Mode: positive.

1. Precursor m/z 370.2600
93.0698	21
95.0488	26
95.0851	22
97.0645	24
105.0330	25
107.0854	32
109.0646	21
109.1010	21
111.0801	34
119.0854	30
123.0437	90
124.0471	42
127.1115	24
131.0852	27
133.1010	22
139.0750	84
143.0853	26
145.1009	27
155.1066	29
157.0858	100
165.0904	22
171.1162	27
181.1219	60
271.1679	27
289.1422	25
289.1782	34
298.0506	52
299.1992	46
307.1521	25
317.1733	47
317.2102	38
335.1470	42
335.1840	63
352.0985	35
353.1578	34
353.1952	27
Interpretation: Likely formula C20H32O5 ([M+NH4]+, ion C20H36NO5+). It comes off at 6.9 min.
Peak formulas, by exact mass: 93.0698 C7H9+; 95.0488 C6H7O+; 95.0851 C7H11+; 97.0645 C6H9O+; 105.0330 C7H5O+; 107.0854 C8H11+; 109.0646 C7H9O+; 109.1010 C8H13+; 111.0801 C7H11O+; 119.0854 C9H11+; 123.0437 C7H7O2+; 127.1115 C8H15O+; 131.0852 C10H11+; 139.0750 C8H11O2+; 143.0853 C11H11+; 155.1066 C9H15O2+; 157.0858 C8H13O3+; 165.0904 C10H13O2+; 171.1162 C13H15+ (C7H21NO5 lost); 181.1219 C11H17O2+ (C9H19NO3 lost); 271.1679 C18H23O2+ (C2H13NO3 lost); 289.1782 C18H25O3+ (C2H11NO2 lost); 299.1992 C20H27O2+ (H9NO3 lost); 317.2102 C20H29O3+ (2 H2O + NH3 lost)

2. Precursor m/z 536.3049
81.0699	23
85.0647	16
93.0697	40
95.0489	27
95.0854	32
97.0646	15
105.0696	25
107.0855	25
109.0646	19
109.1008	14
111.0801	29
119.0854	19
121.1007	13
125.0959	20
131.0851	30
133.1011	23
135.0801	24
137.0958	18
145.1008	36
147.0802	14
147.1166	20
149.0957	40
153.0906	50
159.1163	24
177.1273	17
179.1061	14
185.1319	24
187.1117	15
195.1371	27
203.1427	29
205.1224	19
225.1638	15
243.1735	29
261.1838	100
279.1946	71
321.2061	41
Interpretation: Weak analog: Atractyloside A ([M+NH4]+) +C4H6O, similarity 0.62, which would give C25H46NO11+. Tentative formulas, best first: C25H46NO11+, score 0.78; C29H46NO6S+, score 0.12. If right, neutral C25H42O11, [M+NH4]+. If C25H46NO11+: fragments: 279.1946 C17H27O3+, 261.1838 C17H25O2+, 243.1735 C17H23O+, 225.1638 C17H21+, 205.1224 C13H17O2+, 203.1427 C14H19O+, 195.1371 C12H19O2+, 187.1117 C13H15O+, 185.1319 C14H17+, 179.1061 C11H15O2+, 177.1273 C12H17O+, 159.1163 C12H15+, 153.0906 C9H13O2+, 149.0957 C10H13O+, 147.1166 C11H15+, 147.0802 C10H11O+, 137.0958 C9H13O+, 135.0801 C9H11O+, 131.0851 C10H11+, 125.0959 C8H13O+, 119.0854 C9H11+, 111.0801 C7H11O+, 109.1008 C8H13+, 109.0646 C7H9O+, 107.0855 C8H11+, 105.0696 C8H9+, 97.0646 C6H9O+, 95.0854 C7H11+, 95.0489 C6H7O+, 93.0697 C7H9+, 85.0647 C5H9O+, 81.0699 C6H9+. It comes off at 7.0 min.

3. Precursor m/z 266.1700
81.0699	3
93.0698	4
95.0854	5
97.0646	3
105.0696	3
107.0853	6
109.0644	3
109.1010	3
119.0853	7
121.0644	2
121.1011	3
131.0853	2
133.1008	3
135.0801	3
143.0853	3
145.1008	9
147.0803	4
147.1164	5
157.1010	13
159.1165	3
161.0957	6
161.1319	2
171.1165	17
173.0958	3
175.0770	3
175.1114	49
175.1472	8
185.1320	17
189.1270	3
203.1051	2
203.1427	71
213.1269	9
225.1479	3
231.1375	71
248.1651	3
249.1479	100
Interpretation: Fragments with one fitting formula: 119.0853 C9H11+, 107.0853 C8H11+, 95.0854 C7H11+. It comes off at 7.0 min.

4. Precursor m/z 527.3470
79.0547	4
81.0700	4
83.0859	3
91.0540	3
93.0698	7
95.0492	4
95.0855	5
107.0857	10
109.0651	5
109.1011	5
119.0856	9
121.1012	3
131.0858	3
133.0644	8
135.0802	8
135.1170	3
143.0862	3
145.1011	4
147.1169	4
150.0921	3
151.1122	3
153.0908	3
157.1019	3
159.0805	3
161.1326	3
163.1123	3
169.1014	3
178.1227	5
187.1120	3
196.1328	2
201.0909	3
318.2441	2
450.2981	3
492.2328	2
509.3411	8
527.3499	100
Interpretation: Fragments with one fitting formula: 161.1326 C12H17+, 153.0908 C9H13O2+, 147.1169 C11H15+, 135.1170 C10H15+, 135.0802 C9H11O+, 119.0856 C9H11+, 109.1011 C8H13+, 107.0857 C8H11+, 95.0855 C7H11+, 95.0492 C6H7O+, 93.0698 C7H9+, 91.0540 C7H7+, 83.0859 C6H11+, 81.0700 C6H9+. Possible markers: 91.0540 (benzyl or tropylium). It comes off at 7.1 min.

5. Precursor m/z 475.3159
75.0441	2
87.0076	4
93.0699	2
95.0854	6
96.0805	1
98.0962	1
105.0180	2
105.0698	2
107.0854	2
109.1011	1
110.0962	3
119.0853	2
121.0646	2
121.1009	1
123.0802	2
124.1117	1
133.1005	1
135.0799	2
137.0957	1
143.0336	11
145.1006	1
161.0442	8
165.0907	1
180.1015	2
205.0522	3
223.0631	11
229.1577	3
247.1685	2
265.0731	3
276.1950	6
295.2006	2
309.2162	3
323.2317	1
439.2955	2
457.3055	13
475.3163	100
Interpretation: Composition C27H43N2O5+; not identified further. A better scan would help confirm this. It comes off at 7.4 min.
Peak formulas, by exact mass: 75.0441 C3H7O2+; 87.0076 C3H3O3+; 93.0699 C7H9+; 95.0854 C7H11+; 96.0805 C6H10N+; 98.0962 C6H12N+; 105.0180 C3H5O4+; 105.0698 C8H9+; 107.0854 C8H11+; 109.1011 C8H13+; 110.0962 C7H12N+; 119.0853 C9H11+; 121.0646 C8H9O+; 123.0802 C8H11O+; 124.1117 C8H14N+; 135.0799 C9H11O+; 137.0957 C9H13O+; 143.0336 C6H7O4+; 161.0442 C6H9O5+; 165.0907 C10H13O2+; 180.1015 C10H14NO2+; 223.0631 C14H9NO2+•; 229.1577 C16H21O+; 247.1685 C16H23O2+; 276.1950 C17H26NO2+ (C10H17NO3 lost); 295.2006 C16H27N2O3+ (C11H16O2 lost); 309.2162 C17H29N2O3+ (C10H14O2 lost); 323.2317 C18H31N2O3+ (C9H12O2 lost); 439.2955 C27H39N2O3+ (2 H2O lost); 457.3055 C27H41N2O4+ (H2O lost); 475.3163 C27H43N2O5+ (precursor)

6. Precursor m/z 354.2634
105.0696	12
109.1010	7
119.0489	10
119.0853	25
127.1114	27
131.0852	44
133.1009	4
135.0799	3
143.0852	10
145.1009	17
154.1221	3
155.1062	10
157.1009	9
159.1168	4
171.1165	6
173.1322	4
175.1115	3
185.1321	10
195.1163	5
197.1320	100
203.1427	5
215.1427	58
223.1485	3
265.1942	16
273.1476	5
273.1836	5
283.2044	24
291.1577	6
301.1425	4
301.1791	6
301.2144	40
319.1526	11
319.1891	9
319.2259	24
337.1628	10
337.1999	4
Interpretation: Best ion formula, uncertain: C20H36NO4+. It comes off at 7.4 min.

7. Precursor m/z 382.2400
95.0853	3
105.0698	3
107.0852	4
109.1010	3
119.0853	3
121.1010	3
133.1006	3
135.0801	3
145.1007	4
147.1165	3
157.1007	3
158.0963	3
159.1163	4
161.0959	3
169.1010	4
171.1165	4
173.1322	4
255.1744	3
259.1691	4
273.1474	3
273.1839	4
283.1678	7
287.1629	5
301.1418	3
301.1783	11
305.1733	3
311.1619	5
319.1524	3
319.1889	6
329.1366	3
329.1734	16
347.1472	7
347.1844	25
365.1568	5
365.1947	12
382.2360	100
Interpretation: Fragments with one fitting formula: 173.1322 C13H17+, 171.1165 C13H15+, 169.1010 C13H13+, 159.1163 C12H15+, 158.0963 C11H12N+, 157.1007 C12H13+, 147.1165 C11H15+, 135.0801 C9H11O+, 119.0853 C9H11+, 109.1010 C8H13+, 107.0852 C8H11+, 105.0698 C8H9+, 95.0853 C7H11+. It comes off at 7.4 min.

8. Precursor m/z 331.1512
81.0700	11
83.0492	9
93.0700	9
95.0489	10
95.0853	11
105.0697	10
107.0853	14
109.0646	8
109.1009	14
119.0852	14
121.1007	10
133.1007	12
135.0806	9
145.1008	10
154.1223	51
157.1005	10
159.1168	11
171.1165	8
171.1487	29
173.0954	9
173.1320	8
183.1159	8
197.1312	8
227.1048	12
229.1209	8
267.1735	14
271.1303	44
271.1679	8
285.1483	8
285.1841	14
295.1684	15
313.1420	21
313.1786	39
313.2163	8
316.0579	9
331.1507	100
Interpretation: Likely formula C17H24O5 ([M+Na]+, ion C17H24NaO5+). It comes off at 7.4 min.
Peak formulas, by exact mass: 81.0700 C6H9+; 83.0492 C5H7O+; 93.0700 C7H9+; 95.0489 C6H7O+; 95.0853 C7H11+; 105.0697 C8H9+; 107.0853 C8H11+; 109.0646 C7H9O+; 109.1009 C8H13+; 119.0852 C9H11+; 135.0806 C9H11O+ (C8H13NaO4 lost); 157.1005 C12H13+ (C5H11NaO5 lost); 159.1168 C12H15+ (C5H9NaO5 lost); 171.1165 C13H15+ (C4H9NaO5 lost); 173.0954 C12H13O+ (C5H11NaO4 lost); 173.1320 C13H17+ (C4H7NaO5 lost); 183.1159 C14H15+ (C3H9NaO5 lost); 197.1312 C15H17+ (C2H7NaO5 lost); 229.1209 C15H17O2+ (C2H7NaO3 lost); 271.1303 C15H20NaO3+ (C2H4O2 lost); 331.1507 C17H24NaO5+ (precursor)

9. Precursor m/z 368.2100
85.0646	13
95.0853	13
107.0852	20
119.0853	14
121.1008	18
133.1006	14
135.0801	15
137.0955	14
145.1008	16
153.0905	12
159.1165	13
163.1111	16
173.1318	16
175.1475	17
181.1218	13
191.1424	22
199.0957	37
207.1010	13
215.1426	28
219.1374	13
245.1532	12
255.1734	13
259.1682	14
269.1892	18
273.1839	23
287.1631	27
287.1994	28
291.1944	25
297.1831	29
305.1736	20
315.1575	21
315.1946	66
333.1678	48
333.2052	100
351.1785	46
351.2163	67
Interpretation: Fragments with one fitting formula: 173.1318 C13H17+, 163.1111 C11H15O+, 159.1165 C12H15+, 137.0955 C9H13O+, 135.0801 C9H11O+, 119.0853 C9H11+, 107.0852 C8H11+, 95.0853 C7H11+, 85.0646 C5H9O+. It comes off at 7.5 min.

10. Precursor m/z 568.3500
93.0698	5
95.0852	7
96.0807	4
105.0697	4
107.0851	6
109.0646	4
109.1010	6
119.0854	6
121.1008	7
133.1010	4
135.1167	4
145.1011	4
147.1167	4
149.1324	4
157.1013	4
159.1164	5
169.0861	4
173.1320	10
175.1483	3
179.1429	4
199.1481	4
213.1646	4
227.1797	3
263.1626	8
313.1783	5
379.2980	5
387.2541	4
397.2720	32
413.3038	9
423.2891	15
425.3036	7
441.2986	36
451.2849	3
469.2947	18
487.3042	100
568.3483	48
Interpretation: Fragments with one fitting formula: 173.1320 C13H17+, 159.1164 C12H15+, 119.0854 C9H11+, 109.1010 C8H13+, 107.0851 C8H11+, 95.0852 C7H11+. It comes off at 7.5 min.

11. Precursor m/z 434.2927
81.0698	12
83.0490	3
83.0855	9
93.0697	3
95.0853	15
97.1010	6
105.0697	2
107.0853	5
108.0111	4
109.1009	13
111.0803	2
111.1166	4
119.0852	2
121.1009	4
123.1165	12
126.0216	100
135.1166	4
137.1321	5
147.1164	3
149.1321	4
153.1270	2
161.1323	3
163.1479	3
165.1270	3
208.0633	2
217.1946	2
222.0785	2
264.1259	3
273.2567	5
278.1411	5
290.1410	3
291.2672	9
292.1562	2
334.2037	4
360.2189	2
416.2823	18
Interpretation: A weak lead: FA 20:1;O amide of taurine, C22H43NO5S, [M+H]+. It comes off at 7.6 min.
Peak formulas, by exact mass: 81.0698 C6H9+; 83.0855 C6H11+; 95.0853 C7H11+; 97.1010 C7H13+; 107.0853 C8H11+; 109.1009 C8H13+; 123.1165 C9H15+; 126.0216 C2H8NO3S+; 137.1321 C10H17+; 273.2567 C20H33+ (C2H11NO5S lost); 278.1411 C12H24NO4S+ (C10H20O lost); 291.2672 C20H35O+ (C2H9NO4S lost); 416.2823 C22H42NO4S+ (H2O lost)

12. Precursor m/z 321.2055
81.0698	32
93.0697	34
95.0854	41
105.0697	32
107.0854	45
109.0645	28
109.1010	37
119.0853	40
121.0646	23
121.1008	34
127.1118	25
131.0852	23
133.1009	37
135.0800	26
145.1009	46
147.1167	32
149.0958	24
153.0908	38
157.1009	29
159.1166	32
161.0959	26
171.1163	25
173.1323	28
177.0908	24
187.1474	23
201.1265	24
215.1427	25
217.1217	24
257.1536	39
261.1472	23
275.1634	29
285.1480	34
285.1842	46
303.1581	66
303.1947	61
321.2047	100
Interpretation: Composition C19H29O4+; not identified further. It comes off at 7.7 min.
Peak formulas, by exact mass: 81.0698 C6H9+; 93.0697 C7H9+; 95.0854 C7H11+; 105.0697 C8H9+; 107.0854 C8H11+; 109.0645 C7H9O+; 109.1010 C8H13+; 119.0853 C9H11+; 121.0646 C8H9O+; 127.1118 C8H15O+ (C11H14O3 lost); 131.0852 C10H11+ (C9H18O4 lost); 135.0800 C9H11O+ (C10H18O3 lost); 147.1167 C11H15+ (C8H14O4 lost); 149.0958 C10H13O+ (C9H16O3 lost); 153.0908 C9H13O2+ (C10H16O2 lost); 157.1009 C12H13+ (C7H16O4 lost); 159.1166 C12H15+ (C7H14O4 lost); 161.0959 C11H13O+ (C8H16O3 lost); 171.1163 C13H15+ (C6H14O4 lost); 173.1323 C13H17+ (C6H12O4 lost); 177.0908 C11H13O2+ (C8H16O2 lost); 187.1474 C14H19+ (C5H10O4 lost); 201.1265 C14H17O+ (C5H12O3 lost); 215.1427 C15H19O+ (C4H10O3 lost); 217.1217 C14H17O2+ (C5H12O2 lost); 257.1536 C17H21O2+ (C2H8O2 lost); 261.1472 C16H21O3+ (C3H8O lost); 275.1634 C17H23O3+ (C2H6O lost); 285.1842 C19H25O2+ (2 H2O lost); 303.1947 C19H27O3+ (H2O lost); 321.2047 C19H29O4+ (precursor)

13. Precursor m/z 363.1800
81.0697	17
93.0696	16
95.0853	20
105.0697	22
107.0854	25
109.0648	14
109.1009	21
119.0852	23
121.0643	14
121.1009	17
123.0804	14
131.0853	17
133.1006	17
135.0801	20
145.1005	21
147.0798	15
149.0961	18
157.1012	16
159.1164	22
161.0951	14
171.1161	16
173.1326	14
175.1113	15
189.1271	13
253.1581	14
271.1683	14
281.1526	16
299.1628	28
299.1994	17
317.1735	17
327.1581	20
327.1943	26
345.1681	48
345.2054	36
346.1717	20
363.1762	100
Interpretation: Losses from the precursor: H2O to 345.1681, 2 H2O to 327.1581, CH2O2 to 317.1735, CH2O2 + H2O to 299.1628. Fragments with one fitting formula: 173.1326 C13H17+, 171.1161 C13H15+, 159.1164 C12H15+, 157.1012 C12H13+, 149.0961 C10H13O+, 135.0801 C9H11O+, 131.0853 C10H11+, 123.0804 C8H11O+, 121.0643 C8H9O+, 119.0852 C9H11+, 109.1009 C8H13+, 109.0648 C7H9O+, 107.0854 C8H11+, 105.0697 C8H9+, 95.0853 C7H11+, 93.0696 C7H9+, 81.0697 C6H9+. It comes off at 7.8 min.

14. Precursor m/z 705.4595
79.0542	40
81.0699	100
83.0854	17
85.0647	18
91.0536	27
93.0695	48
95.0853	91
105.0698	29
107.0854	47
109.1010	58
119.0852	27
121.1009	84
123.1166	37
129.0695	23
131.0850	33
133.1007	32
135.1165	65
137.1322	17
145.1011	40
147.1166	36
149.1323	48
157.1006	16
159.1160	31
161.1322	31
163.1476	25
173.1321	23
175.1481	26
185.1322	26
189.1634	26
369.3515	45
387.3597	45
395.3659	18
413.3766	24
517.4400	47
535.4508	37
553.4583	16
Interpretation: Fragments with one fitting formula: 173.1321 C13H17+, 163.1476 C12H19+, 161.1322 C12H17+, 159.1160 C12H15+, 157.1006 C12H13+, 149.1323 C11H17+, 147.1166 C11H15+, 137.1322 C10H17+, 135.1165 C10H15+, 131.0850 C10H11+, 129.0695 C10H9+, 123.1166 C9H15+, 119.0852 C9H11+, 109.1010 C8H13+, 107.0854 C8H11+, 105.0698 C8H9+, 95.0853 C7H11+, 93.0695 C7H9+, 91.0536 C7H7+, 85.0647 C5H9O+, 83.0854 C6H11+, 81.0699 C6H9+, 79.0542 C6H7+. Possible markers: 91.0536 (benzyl or tropylium). It comes off at 7.8 min.

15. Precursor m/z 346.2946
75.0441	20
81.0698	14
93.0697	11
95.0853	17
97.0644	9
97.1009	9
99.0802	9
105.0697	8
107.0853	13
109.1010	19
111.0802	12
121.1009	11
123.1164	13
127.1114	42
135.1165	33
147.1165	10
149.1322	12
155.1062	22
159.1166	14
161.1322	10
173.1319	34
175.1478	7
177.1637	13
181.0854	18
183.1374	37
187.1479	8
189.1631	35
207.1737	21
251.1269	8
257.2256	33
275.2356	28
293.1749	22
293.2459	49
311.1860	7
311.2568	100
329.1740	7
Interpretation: Best ion formula, uncertain: C19H40NO4+. The call may need more than this one scan. It comes off at 7.8 min.
Peak formulas, by exact mass: 75.0441 C3H7O2+; 81.0698 C6H9+; 93.0697 C7H9+; 95.0853 C7H11+; 97.0644 C6H9O+; 97.1009 C7H13+; 99.0802 C6H11O+; 105.0697 C8H9+; 107.0853 C8H11+; 109.1010 C8H13+; 111.0802 C7H11O+; 123.1164 C9H15+; 127.1114 C8H15O+; 135.1165 C10H15+; 147.1165 C11H15+ (C8H25NO4 lost); 149.1322 C11H17+ (C8H23NO4 lost); 155.1062 C9H15O2+ (C10H25NO2 lost); 159.1166 C12H15+ (C7H25NO4 lost); 161.1322 C12H17+ (C7H23NO4 lost); 173.1319 C13H17+ (C6H23NO4 lost); 175.1478 C13H19+ (C6H21NO4 lost); 177.1637 C13H21+ (C6H19NO4 lost); 183.1374 C11H19O2+ (C8H21NO2 lost); 187.1479 C14H19+ (C5H21NO4 lost); 189.1631 C14H21+ (C5H19NO4 lost); 257.2256 C19H29+ (H11NO4 lost); 275.2356 C19H31O+ (H9NO3 lost); 293.2459 C19H33O2+ (2 H2O + NH3 lost); 311.2568 C19H35O3+ (H2O + NH3 lost)

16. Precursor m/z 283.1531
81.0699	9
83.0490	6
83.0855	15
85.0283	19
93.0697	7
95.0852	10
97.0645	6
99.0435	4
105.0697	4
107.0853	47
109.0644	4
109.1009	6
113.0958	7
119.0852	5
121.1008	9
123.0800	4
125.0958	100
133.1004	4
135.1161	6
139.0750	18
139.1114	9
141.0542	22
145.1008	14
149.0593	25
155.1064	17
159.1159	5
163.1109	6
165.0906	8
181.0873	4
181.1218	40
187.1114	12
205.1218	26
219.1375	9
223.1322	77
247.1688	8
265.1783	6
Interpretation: Likely formula C15H22O5 ([M+H]+, ion C15H23O5+). It comes off at 7.9 min.
Peak formulas, by exact mass: 81.0699 C6H9+; 83.0490 C5H7O+; 83.0855 C6H11+; 85.0283 C4H5O2+ (C11H18O3 lost); 93.0697 C7H9+ (C8H14O5 lost); 95.0852 C7H11+ (C8H12O5 lost); 97.0645 C6H9O+ (C9H14O4 lost); 99.0435 C5H7O2+ (C10H16O3 lost); 107.0853 C8H11+ (C7H12O5 lost); 109.0644 C7H9O+ (C8H14O4 lost); 109.1009 C8H13+ (C7H10O5 lost); 113.0958 C7H13O+ (C8H10O4 lost); 119.0852 C9H11+ (C6H12O5 lost); 123.0800 C8H11O+ (C7H12O4 lost); 125.0958 C8H13O+ (C7H10O4 lost); 135.1161 C10H15+ (C5H8O5 lost); 139.0750 C8H11O2+ (C7H12O3 lost); 139.1114 C9H15O+ (C6H8O4 lost); 141.0542 C7H9O3+ (C8H14O2 lost); 149.0593 C9H9O2+ (C6H14O3 lost); 155.1064 C9H15O2+ (C6H8O3 lost); 159.1159 C12H15+ (C3H8O5 lost); 163.1109 C11H15O+ (C4H8O4 lost); 165.0906 C10H13O2+ (C5H10O3 lost); 181.1218 C11H17O2+ (C4H6O3 lost); 187.1114 C13H15O+ (C2H8O4 lost); 205.1218 C13H17O2+ (C2H6O3 lost); 219.1375 C14H19O2+ (CH2O2 + H2O lost); 223.1322 C13H19O3+ (C2H4O2 lost)
